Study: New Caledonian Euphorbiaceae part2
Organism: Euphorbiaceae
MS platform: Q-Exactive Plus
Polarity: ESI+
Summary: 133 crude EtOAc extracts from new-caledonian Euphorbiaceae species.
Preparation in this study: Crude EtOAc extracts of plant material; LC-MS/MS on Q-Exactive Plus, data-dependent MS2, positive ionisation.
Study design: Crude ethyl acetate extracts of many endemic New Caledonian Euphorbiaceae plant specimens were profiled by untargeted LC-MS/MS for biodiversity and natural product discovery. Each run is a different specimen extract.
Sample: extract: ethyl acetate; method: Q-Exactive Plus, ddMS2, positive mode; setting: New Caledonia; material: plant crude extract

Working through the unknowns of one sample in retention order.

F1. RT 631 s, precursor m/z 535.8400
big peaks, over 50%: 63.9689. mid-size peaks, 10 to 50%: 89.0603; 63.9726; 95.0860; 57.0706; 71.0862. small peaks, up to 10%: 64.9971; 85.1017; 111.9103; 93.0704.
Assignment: Low-mass fragments fit 95.0860 C7H11+, 93.0704 C7H9+, 89.0603 C4H9O2+, 85.1017 C6H13+, 71.0862 C5H11+. Often a marker: 89.0603 (polyethylene glycol unit); isomers are possible.

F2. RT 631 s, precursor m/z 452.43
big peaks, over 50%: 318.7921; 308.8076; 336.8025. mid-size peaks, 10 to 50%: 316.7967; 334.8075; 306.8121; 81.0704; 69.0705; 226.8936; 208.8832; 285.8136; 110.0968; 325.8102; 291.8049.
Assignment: Low-mass fragments fit 110.0968 C7H12N+, 81.0704 C6H9+, 69.0705 C5H9+.

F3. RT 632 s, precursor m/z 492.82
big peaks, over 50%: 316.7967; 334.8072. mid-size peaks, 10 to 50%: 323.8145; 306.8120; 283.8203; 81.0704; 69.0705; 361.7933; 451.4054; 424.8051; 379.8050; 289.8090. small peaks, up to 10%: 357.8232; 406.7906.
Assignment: Likely inorganic or metal-containing ion.

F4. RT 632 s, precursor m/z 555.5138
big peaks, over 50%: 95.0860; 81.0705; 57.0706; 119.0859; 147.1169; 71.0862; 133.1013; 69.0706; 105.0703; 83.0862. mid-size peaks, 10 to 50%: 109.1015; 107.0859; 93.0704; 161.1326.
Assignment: Low-mass fragments fit 161.1326 C12H17+, 147.1169 C11H15+, 119.0859 C9H11+, 109.1015 C8H13+, 107.0859 C8H11+, 105.0703 C8H9+, 95.0860 C7H11+, 93.0704 C7H9+, 83.0862 C6H11+, 81.0705 C6H9+, 71.0862 C5H11+, 69.0706 C5H9+.

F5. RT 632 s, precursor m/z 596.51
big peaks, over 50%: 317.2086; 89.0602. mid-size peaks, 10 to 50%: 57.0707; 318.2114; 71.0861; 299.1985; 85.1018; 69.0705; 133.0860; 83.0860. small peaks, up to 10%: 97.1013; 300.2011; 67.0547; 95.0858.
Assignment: Low-mass fragments fit 97.1013 C7H13+, 95.0858 C7H11+, 89.0602 C4H9O2+, 85.1018 C6H13+, 83.0860 C6H11+, 71.0861 C5H11+, 69.0705 C5H9+, 67.0547 C5H7+. Often a marker: 89.0602 (polyethylene glycol unit); isomers are possible.

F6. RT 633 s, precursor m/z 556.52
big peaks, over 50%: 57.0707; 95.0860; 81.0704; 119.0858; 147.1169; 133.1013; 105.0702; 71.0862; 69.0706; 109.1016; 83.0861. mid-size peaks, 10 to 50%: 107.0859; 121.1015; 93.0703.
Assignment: Low-mass fragments fit 147.1169 C11H15+, 119.0858 C9H11+, 109.1016 C8H13+, 107.0859 C8H11+, 105.0702 C8H9+, 95.0860 C7H11+, 93.0703 C7H9+, 83.0861 C6H11+, 81.0704 C6H9+, 71.0862 C5H11+, 69.0706 C5H9+.

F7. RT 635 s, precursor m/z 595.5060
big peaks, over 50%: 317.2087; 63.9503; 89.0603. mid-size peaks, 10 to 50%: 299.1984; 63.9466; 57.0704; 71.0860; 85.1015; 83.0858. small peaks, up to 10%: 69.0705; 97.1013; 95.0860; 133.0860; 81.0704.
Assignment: Low-mass fragments fit 97.1013 C7H13+, 95.0860 C7H11+, 89.0603 C4H9O2+, 85.1015 C6H13+, 83.0858 C6H11+, 81.0704 C6H9+, 71.0860 C5H11+, 69.0705 C5H9+, 57.0704 C4H9+. Often a marker: 89.0603 (polyethylene glycol unit); isomers are possible.

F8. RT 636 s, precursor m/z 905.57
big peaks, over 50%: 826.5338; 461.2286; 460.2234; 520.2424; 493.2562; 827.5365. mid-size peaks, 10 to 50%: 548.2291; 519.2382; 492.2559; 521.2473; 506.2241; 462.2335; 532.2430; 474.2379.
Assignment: Ion formula probably C55H75N4O7+. The selected precursor is its M+2 isotope peak.
